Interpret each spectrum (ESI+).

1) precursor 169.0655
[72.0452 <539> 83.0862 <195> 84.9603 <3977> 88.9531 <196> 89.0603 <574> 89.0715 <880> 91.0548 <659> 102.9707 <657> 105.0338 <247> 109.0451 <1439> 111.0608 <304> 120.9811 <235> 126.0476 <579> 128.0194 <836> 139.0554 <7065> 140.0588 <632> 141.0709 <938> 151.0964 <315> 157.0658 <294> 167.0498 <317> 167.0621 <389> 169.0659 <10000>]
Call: Mass differences fit CO to 141.0709, CH2O to 139.0554, C2H4O2 to 109.0451. Low-mass fragments fit 141.0709 C11H9+, 91.0548 C7H7+, 89.0715 C3H9N2O+, 89.0603 C4H9O2+. Elutes at 219 s.

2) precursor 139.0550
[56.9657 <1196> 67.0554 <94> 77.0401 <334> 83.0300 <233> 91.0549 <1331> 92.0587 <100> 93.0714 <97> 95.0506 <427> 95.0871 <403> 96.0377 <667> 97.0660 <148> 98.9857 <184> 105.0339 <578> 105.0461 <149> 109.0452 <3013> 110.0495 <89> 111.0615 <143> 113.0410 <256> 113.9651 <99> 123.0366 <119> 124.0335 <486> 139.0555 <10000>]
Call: Mass differences fit CH2O to 109.0452. Elutes at 219 s.

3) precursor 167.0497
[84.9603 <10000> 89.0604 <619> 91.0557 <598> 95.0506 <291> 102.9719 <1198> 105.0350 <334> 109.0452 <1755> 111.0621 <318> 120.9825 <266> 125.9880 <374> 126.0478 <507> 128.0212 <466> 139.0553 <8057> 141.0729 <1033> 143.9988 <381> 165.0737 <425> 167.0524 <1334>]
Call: Mass differences fit CO to 139.0553. Low-mass fragments fit 91.0557 C7H7+, 89.0604 C4H9O2+. Elutes at 219 s.

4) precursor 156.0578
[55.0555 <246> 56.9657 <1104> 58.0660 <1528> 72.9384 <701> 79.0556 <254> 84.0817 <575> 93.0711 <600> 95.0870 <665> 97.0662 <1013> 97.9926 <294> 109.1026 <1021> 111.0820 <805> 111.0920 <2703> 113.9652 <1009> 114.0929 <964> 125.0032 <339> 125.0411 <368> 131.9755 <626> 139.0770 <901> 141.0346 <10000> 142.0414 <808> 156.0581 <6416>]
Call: Low-mass fragments fit 95.0870 C7H11+, 93.0711 C7H9+. Formula candidates: C8H11ClN+ 0.29. Elutes at 219 s.

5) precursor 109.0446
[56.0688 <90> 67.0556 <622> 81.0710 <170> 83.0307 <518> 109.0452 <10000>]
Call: Tentative composition C7H6F+. Possibly formed in the source. Elutes at 220 s.

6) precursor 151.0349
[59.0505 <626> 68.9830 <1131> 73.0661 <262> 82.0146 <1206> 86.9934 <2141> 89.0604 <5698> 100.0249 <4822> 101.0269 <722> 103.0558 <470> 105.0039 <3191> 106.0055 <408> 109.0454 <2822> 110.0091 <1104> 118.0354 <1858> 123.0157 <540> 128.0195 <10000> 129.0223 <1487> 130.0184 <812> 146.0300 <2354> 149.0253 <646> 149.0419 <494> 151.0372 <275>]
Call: Likely magnesium adduct ion: MgC5H7N2O2+. Confidence 0.79. Elutes at 221 s.

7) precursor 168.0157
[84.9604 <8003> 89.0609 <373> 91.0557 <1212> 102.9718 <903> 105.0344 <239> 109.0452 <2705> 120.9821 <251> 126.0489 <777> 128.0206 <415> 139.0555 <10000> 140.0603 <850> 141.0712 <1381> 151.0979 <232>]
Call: Unassigned. Elutes at 222 s.

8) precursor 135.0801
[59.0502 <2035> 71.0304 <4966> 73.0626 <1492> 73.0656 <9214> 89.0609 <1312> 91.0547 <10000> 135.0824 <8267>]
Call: Ion C9H11O+, likely [M+H]+ of C9H10O; structure open. Elutes at 222 s.

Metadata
Source given for the study: Law enforcement seizures, Powder
This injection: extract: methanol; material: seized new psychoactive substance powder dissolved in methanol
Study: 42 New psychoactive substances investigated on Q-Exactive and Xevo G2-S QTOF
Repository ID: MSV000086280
